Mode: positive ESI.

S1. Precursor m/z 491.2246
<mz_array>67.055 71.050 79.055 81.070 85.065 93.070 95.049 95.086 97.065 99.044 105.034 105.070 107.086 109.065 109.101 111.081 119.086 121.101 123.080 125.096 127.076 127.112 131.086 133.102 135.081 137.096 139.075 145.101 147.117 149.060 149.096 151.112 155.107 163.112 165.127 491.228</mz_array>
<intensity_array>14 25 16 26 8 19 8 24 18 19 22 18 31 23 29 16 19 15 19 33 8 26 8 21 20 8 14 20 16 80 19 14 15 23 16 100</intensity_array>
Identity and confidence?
Ion formula probably C24H36NaO9+. Another ion of the same compound would help confirm this. Retention time: 292 s.
Peaks: 491.228 C24H36NaO9+ (precursor); 165.127 C11H17O+; 163.112 C11H15O+; 155.107 C9H15O2+; 151.112 C10H15O+; 149.096 C10H13O+; 149.060 C9H9O2+; 147.117 C11H15+; 145.101 C11H13+; 139.075 C8H11O2+; 137.096 C9H13O+; 135.081 C9H11O+; 133.102 C10H13+; 131.086 C10H11+; 127.112 C8H15O+; 127.076 C7H11O2+; 121.101 C9H13+; 119.086 C9H11+; 111.081 C7H11O+; 109.101 C8H13+; 109.065 C7H9O+; 107.086 C8H11+; 105.070 C8H9+; 105.034 C7H5O+; 99.044 C5H7O2+; 97.065 C6H9O+; 95.086 C7H11+; 95.049 C6H7O+; 93.070 C7H9+; 85.065 C5H9O+; 81.070 C6H9+; 79.055 C6H7+; 71.050 C4H7O+; 67.055 C5H7+

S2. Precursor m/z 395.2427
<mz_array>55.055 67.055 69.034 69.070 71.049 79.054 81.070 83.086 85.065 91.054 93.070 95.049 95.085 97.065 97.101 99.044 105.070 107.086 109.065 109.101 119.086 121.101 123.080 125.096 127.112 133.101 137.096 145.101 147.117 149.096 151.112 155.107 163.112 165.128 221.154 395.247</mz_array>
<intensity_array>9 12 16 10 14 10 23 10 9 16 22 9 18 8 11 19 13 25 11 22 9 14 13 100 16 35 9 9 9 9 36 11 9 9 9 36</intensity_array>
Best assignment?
Ion formula probably C22H35O6+. The call may need more than this one scan. Retention time: 292 s.
Peaks: 395.247 C22H35O6+ (precursor); 221.154 C14H21O2+; 165.128 C11H17O+; 163.112 C11H15O+; 155.107 C9H15O2+; 151.112 C10H15O+; 149.096 C10H13O+; 147.117 C11H15+; 145.101 C11H13+; 137.096 C9H13O+; 133.101 C10H13+; 127.112 C8H15O+; 121.101 C9H13+; 119.086 C9H11+; 109.101 C8H13+; 109.065 C7H9O+; 107.086 C8H11+; 105.070 C8H9+; 99.044 C5H7O2+; 97.101 C7H13+; 97.065 C6H9O+; 95.085 C7H11+; 95.049 C6H7O+; 93.070 C7H9+; 91.054 C7H7+; 85.065 C5H9O+; 83.086 C6H11+; 81.070 C6H9+; 79.054 C6H7+; 71.049 C4H7O+; 69.070 C5H9+; 69.034 C4H5O+; 67.055 C5H7+; 55.055 C4H7+

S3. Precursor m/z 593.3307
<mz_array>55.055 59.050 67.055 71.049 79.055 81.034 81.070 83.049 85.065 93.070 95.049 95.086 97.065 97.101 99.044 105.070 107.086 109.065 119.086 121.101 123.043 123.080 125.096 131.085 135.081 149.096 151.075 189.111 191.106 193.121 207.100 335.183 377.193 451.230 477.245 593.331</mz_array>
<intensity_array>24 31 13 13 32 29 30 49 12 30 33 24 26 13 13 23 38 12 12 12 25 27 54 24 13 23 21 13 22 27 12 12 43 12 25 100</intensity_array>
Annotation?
Ion formula probably C33H45N4O6+. This scan alone may not settle the call. Retention time: 293 s.
Possible structures for C33H44N4O6 [M+H]+ (probability): Urobilinogen, CCC1=C(C)C(Cc2[nH]c(Cc3[nH]c(CC4NC(=O)C(C)=C4CC)c(C)c3CCC(=O)O)c(CCC(=O)O)c2C)NC1=O 0.27; CCC1=C(C)C(Cc2[nH]c(Cc3[nH]c(CC4NC(=O)C(CC)=C4C)c(C)c3CCC(=O)O)c(CCC(=O)O)c2C)NC1=O 0.04; not listed 0.69
Peaks: 593.331 C33H45N4O6+ (precursor); 377.193 C19H27N3O5+•; 335.183 C17H25N3O4+•; 207.100 C10H13N3O2+•; 193.121 C10H15N3O+•; 191.106 C10H13N3O+•; 189.111 C9H17O4+; 151.075 C9H11O2+; 149.096 C10H13O+; 135.081 C9H11O+; 131.085 C10H11+; 123.043 C5H5N3O+•; 121.101 C9H13+; 119.086 C9H11+; 109.065 C7H9O+; 107.086 C8H11+; 105.070 C8H9+; 99.044 C5H7O2+; 97.101 C7H13+; 97.065 C6H9O+; 95.086 C7H11+; 95.049 C6H7O+; 93.070 C7H9+; 85.065 C5H9O+; 83.049 C5H7O+; 81.070 C6H9+; 81.034 C5H5O+; 79.055 C6H7+; 71.049 C4H7O+; 67.055 C5H7+; 59.050 C3H7O+; 55.055 C4H7+

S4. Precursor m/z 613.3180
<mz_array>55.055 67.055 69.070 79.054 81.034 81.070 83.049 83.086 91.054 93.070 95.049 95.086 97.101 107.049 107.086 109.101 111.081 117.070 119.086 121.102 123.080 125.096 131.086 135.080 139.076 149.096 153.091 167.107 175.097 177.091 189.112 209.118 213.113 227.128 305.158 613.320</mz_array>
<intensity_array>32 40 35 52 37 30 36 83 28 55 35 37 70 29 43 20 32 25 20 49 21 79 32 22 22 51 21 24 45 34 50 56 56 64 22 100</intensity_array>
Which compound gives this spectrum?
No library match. Candidate ion formulas, none certain: C26H49N2O14+ (100% of fragment height); C31H49O12+ (100% of fragment height). Fragments with one fitting formula: 149.096 C10H13O+, 131.086 C10H11+, 121.102 C9H13+, 119.086 C9H11+, 117.070 C9H9+, 111.081 C7H11O+, 109.101 C8H13+, 107.086 C8H11+, 107.049 C7H7O+, 97.101 C7H13+, 95.086 C7H11+, 95.049 C6H7O+, 93.070 C7H9+, 91.054 C7H7+, 83.086 C6H11+, 83.049 C5H7O+, 81.070 C6H9+, 81.034 C5H5O+, 79.054 C6H7+, 69.070 C5H9+, 67.055 C5H7+, 55.055 C4H7+. Retention time: 294 s.

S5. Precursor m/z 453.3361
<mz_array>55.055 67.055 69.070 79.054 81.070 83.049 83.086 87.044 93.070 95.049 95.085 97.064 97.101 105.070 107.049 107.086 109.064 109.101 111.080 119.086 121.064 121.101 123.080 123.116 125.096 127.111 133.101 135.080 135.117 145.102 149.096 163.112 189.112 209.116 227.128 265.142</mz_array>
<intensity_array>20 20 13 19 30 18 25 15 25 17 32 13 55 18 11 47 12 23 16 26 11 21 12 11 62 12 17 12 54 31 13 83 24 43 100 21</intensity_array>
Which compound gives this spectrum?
Ion formula probably C30H45O3+. Retention time: 297 s.
Peaks: 209.116 C12H17O3+; 163.112 C11H15O+; 149.096 C10H13O+; 145.102 C11H13+; 135.117 C10H15+; 135.080 C9H11O+; 133.101 C10H13+; 127.111 C8H15O+; 123.116 C9H15+; 121.101 C9H13+; 121.064 C8H9O+; 119.086 C9H11+; 111.080 C7H11O+; 109.101 C8H13+; 109.064 C7H9O+; 107.086 C8H11+; 107.049 C7H7O+; 105.070 C8H9+; 97.101 C7H13+; 97.064 C6H9O+; 95.085 C7H11+; 95.049 C6H7O+; 93.070 C7H9+; 87.044 C4H7O2+; 83.086 C6H11+; 83.049 C5H7O+; 81.070 C6H9+; 79.054 C6H7+; 69.070 C5H9+; 67.055 C5H7+; 55.055 C4H7+

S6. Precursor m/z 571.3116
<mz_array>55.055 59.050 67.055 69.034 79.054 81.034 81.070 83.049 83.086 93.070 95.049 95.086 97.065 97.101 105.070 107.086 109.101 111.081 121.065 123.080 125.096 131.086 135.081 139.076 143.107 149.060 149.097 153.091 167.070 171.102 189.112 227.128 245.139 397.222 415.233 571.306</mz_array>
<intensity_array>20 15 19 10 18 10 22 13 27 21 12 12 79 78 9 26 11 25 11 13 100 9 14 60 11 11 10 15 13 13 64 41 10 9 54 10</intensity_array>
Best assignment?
Ion C29H47O11+, likely [M+H]+ of C29H46O11; structure open. Retention time: 297 s.
Peaks: 571.306 C29H47O11+ (precursor); 415.233 C21H35O8+; 397.222 C21H33O7+; 245.139 C12H21O5+; 227.128 C12H19O4+; 189.112 C9H17O4+; 171.102 C9H15O3+; 167.070 C9H11O3+; 153.091 C9H13O2+; 149.097 C10H13O+; 149.060 C9H9O2+; 143.107 C8H15O2+; 139.076 C8H11O2+; 135.081 C9H11O+; 131.086 C10H11+; 121.065 C8H9O+; 111.081 C7H11O+; 109.101 C8H13+; 107.086 C8H11+; 105.070 C8H9+; 97.101 C7H13+; 97.065 C6H9O+; 95.086 C7H11+; 95.049 C6H7O+; 93.070 C7H9+; 83.086 C6H11+; 83.049 C5H7O+; 81.070 C6H9+; 81.034 C5H5O+; 79.054 C6H7+; 69.034 C4H5O+; 67.055 C5H7+; 59.050 C3H7O+; 55.055 C4H7+

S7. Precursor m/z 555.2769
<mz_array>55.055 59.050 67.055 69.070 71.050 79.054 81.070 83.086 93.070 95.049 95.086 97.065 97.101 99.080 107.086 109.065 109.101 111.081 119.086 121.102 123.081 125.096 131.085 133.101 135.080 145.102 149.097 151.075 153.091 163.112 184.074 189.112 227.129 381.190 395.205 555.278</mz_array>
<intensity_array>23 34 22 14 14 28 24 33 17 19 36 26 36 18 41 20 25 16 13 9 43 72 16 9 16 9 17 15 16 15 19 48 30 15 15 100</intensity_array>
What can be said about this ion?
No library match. Candidate ion formulas, none certain: C28H43O11+ (96% of fragment height); C26H44NaO11+ (96% of fragment height). Fragments with one fitting formula: 163.112 C11H15O+, 149.097 C10H13O+, 145.102 C11H13+, 135.080 C9H11O+, 133.101 C10H13+, 131.085 C10H11+, 121.102 C9H13+, 119.086 C9H11+, 111.081 C7H11O+, 109.101 C8H13+, 109.065 C7H9O+, 107.086 C8H11+, 97.101 C7H13+, 97.065 C6H9O+, 95.086 C7H11+, 95.049 C6H7O+, 93.070 C7H9+, 83.086 C6H11+, 81.070 C6H9+, 79.054 C6H7+, 71.050 C4H7O+, 69.070 C5H9+, 67.055 C5H7+, 59.050 C3H7O+, 55.055 C4H7+. Retention time: 291 s.

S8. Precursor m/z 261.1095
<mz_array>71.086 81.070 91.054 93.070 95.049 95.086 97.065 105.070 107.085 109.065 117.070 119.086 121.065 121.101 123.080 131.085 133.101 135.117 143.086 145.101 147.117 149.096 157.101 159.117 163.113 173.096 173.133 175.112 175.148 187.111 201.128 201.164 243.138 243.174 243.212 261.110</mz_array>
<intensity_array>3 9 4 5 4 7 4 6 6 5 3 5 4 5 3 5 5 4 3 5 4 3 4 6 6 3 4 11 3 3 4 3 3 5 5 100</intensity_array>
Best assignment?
Ion C13H18NaO4+, likely [M+Na]+ of C13H18O4; structure open. Retention time: 297 s.
Peaks: 261.110 C13H18NaO4+ (precursor); 187.111 C13H15O+ (loss of H3NaO3); 175.112 C12H15O+ (loss of CH3NaO3); 173.096 C12H13O+ (loss of CH5NaO3); 159.117 C12H15+; 157.101 C12H13+; 149.096 C10H13O+; 147.117 C11H15+; 145.101 C11H13+; 143.086 C11H11+; 135.117 C10H15+; 133.101 C10H13+; 131.085 C10H11+; 121.101 C9H13+; 121.065 C8H9O+; 119.086 C9H11+; 117.070 C9H9+; 109.065 C7H9O+; 107.085 C8H11+; 105.070 C8H9+; 97.065 C6H9O+; 95.086 C7H11+; 95.049 C6H7O+; 93.070 C7H9+; 91.054 C7H7+; 81.070 C6H9+; 71.086 C5H11+

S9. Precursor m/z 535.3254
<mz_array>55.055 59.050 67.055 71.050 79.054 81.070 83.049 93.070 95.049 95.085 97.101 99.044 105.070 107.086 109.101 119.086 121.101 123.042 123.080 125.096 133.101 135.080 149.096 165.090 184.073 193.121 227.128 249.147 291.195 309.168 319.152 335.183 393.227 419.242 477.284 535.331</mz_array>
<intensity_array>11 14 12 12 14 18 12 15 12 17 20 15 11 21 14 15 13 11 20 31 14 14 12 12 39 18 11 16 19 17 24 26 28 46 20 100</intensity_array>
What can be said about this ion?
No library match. Candidate ion formulas, none certain: C28H48NaO8+ (100% of fragment height). Fragments with one fitting formula: 149.096 C10H13O+, 133.101 C10H13+, 121.101 C9H13+, 119.086 C9H11+, 109.101 C8H13+, 107.086 C8H11+, 105.070 C8H9+, 99.044 C5H7O2+, 97.101 C7H13+, 95.085 C7H11+, 95.049 C6H7O+, 93.070 C7H9+, 83.049 C5H7O+, 81.070 C6H9+, 79.054 C6H7+, 71.050 C4H7O+, 67.055 C5H7+, 59.050 C3H7O+, 55.055 C4H7+. Retention time: 297 s.

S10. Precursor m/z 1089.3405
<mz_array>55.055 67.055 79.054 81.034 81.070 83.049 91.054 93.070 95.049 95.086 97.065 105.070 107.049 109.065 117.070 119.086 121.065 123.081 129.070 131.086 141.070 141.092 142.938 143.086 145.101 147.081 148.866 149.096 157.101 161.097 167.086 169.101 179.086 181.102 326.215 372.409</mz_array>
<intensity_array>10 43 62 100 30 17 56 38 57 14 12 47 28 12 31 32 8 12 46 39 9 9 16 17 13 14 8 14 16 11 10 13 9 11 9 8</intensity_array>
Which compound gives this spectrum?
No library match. No formula scored well. Fragments with one fitting formula: 169.101 C13H13+, 157.101 C12H13+, 145.101 C11H13+, 143.086 C11H11+, 141.070 C11H9+, 131.086 C10H11+, 129.070 C10H9+, 121.065 C8H9O+, 119.086 C9H11+, 117.070 C9H9+, 107.049 C7H7O+, 105.070 C8H9+, 97.065 C6H9O+, 95.086 C7H11+, 95.049 C6H7O+, 93.070 C7H9+, 91.054 C7H7+, 83.049 C5H7O+, 81.070 C6H9+, 81.034 C5H5O+, 79.054 C6H7+, 67.055 C5H7+, 55.055 C4H7+. Retention time: 296 s.

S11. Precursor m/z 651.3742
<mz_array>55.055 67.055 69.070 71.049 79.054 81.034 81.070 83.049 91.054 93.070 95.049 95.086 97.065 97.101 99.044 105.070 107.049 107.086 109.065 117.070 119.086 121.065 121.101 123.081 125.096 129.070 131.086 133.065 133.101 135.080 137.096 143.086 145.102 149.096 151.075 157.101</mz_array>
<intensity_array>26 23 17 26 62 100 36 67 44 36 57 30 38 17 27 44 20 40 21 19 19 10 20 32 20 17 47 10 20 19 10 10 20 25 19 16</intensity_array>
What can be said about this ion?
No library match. Candidate ion formulas, none certain: C35H55O11+ (100% of fragment height). Under C35H55O11+: assigned ions: 157.101 C12H13+, 151.075 C9H11O2+, 149.096 C10H13O+, 145.102 C11H13+, 143.086 C11H11+, 137.096 C9H13O+, 135.080 C9H11O+, 133.101 C10H13+, 133.065 C9H9O+, 131.086 C10H11+, 129.070 C10H9+, 121.101 C9H13+, 121.065 C8H9O+, 119.086 C9H11+, 117.070 C9H9+, 109.065 C7H9O+, 107.086 C8H11+, 107.049 C7H7O+, 105.070 C8H9+, 99.044 C5H7O2+, 97.101 C7H13+, 97.065 C6H9O+, 95.086 C7H11+, 95.049 C6H7O+, 93.070 C7H9+, 91.054 C7H7+, 83.049 C5H7O+, 81.070 C6H9+, 81.034 C5H5O+, 79.054 C6H7+, 71.049 C4H7O+, 69.070 C5H9+, 67.055 C5H7+, 55.055 C4H7+. Retention time: 294 s.

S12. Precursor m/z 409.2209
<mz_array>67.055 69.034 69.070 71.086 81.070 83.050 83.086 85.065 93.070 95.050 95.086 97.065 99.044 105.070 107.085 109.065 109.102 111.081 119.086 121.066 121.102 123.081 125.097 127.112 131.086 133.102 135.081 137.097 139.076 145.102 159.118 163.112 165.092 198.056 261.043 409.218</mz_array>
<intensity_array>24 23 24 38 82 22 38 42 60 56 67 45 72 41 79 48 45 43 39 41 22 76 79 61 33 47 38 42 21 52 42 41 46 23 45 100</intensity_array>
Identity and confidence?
Ion formula probably C20H34NaO7+. Another ion of the same compound would help confirm this. Retention time: 296 s.
Peaks: 409.218 C20H34NaO7+ (precursor); 165.092 C10H13O2+; 163.112 C11H15O+; 159.118 C12H15+; 145.102 C11H13+; 139.076 C8H11O2+; 137.097 C9H13O+; 135.081 C9H11O+; 133.102 C10H13+; 131.086 C10H11+; 127.112 C8H15O+; 121.102 C9H13+; 121.066 C8H9O+; 119.086 C9H11+; 111.081 C7H11O+; 109.102 C8H13+; 109.065 C7H9O+; 107.085 C8H11+; 105.070 C8H9+; 99.044 C5H7O2+; 97.065 C6H9O+; 95.086 C7H11+; 95.050 C6H7O+; 93.070 C7H9+; 85.065 C5H9O+; 83.086 C6H11+; 83.050 C5H7O+; 81.070 C6H9+; 71.086 C5H11+; 69.070 C5H9+; 69.034 C4H5O+; 67.055 C5H7+

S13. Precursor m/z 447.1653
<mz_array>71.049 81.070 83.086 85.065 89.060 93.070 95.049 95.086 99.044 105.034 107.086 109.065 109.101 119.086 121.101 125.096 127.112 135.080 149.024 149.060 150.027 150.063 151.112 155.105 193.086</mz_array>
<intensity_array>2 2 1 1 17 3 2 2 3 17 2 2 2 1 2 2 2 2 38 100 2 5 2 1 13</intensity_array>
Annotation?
Ion formula probably C23H27O9+. Retention time: 293 s.
Peaks: 193.086 C11H13O3+; 149.060 C9H9O2+; 149.024 C8H5O3+; 105.034 C7H5O+; 89.060 C4H9O2+

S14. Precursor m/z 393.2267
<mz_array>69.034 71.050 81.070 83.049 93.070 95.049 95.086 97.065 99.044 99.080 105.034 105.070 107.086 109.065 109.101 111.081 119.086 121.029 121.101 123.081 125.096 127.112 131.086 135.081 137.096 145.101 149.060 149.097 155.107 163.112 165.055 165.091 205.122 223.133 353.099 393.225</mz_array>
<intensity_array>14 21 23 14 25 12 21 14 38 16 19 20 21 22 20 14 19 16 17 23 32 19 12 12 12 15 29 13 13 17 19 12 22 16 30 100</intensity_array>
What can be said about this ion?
Ion formula probably C22H33O6+. May be an in-source fragment. Retention time: 294 s.
Peaks: 393.225 C22H33O6+ (precursor); 223.133 C13H19O3+; 205.122 C13H17O2+; 165.091 C10H13O2+; 165.055 C9H9O3+; 163.112 C11H15O+; 155.107 C9H15O2+; 149.097 C10H13O+; 149.060 C9H9O2+; 145.101 C11H13+; 137.096 C9H13O+; 135.081 C9H11O+; 131.086 C10H11+; 127.112 C8H15O+; 121.101 C9H13+; 121.029 C7H5O2+; 119.086 C9H11+; 111.081 C7H11O+; 109.101 C8H13+; 109.065 C7H9O+; 107.086 C8H11+; 105.070 C8H9+; 105.034 C7H5O+; 99.080 C6H11O+; 99.044 C5H7O2+; 97.065 C6H9O+; 95.086 C7H11+; 95.049 C6H7O+; 93.070 C7H9+; 83.049 C5H7O+; 81.070 C6H9+; 71.050 C4H7O+; 69.034 C4H5O+

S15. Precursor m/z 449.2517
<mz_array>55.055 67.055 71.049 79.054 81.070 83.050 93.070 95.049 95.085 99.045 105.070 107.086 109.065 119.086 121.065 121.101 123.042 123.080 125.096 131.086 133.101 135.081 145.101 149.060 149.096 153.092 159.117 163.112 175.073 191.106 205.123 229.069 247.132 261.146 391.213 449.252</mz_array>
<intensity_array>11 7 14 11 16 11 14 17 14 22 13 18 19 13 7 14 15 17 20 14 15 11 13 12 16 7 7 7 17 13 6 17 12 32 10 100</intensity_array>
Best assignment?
Ion formula probably C23H38NaO7+. This scan alone may not settle the call. Retention time: 296 s.
Peaks: 449.252 C23H38NaO7+ (precursor); 261.146 C14H22NaO3+; 247.132 C13H20NaO3+; 229.069 C8H14NaO6+; 205.123 C13H17O2+; 191.106 C12H15O2+; 175.073 C9H12NaO2+; 163.112 C11H15O+; 159.117 C12H15+; 153.092 C9H13O2+; 149.096 C10H13O+; 149.060 C9H9O2+; 145.101 C11H13+; 135.081 C9H11O+; 133.101 C10H13+; 131.086 C10H11+; 123.042 C5H8NaO2+; 121.101 C9H13+; 121.065 C8H9O+; 119.086 C9H11+; 109.065 C7H9O+; 107.086 C8H11+; 105.070 C8H9+; 99.045 C5H7O2+; 95.085 C7H11+; 95.049 C6H7O+; 93.070 C7H9+; 83.050 C5H7O+; 81.070 C6H9+; 79.054 C6H7+; 71.049 C4H7O+; 67.055 C5H7+; 55.055 C4H7+

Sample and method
Instrument: Q Exactive
Study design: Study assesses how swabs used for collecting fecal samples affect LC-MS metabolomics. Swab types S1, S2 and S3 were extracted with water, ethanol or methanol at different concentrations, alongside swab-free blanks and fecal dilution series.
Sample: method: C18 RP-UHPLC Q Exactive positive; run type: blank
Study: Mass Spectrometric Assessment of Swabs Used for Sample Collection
